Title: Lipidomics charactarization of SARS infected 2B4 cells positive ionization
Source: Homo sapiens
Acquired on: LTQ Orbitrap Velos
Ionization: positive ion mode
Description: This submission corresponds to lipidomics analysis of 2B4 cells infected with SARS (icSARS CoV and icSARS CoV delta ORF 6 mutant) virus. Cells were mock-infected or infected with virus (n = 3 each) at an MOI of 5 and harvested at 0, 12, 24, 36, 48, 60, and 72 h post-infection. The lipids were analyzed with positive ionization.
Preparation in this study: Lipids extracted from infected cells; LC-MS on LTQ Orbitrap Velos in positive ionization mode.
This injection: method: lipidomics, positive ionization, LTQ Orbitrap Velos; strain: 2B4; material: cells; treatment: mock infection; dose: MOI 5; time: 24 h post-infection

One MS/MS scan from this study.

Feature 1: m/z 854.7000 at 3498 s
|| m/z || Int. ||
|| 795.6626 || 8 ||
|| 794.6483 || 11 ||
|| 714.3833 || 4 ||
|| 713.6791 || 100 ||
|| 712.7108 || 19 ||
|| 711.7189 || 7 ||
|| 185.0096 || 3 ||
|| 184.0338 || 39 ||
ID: Ion formula probably C50H97NO7P+. A better scan would help confirm this.
Fragment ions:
- 711.7189: C46H95O4+
- 713.6791: C48H89O3+
- 794.6483: C48H91O6P+•
- 795.6626: C48H92O6P+
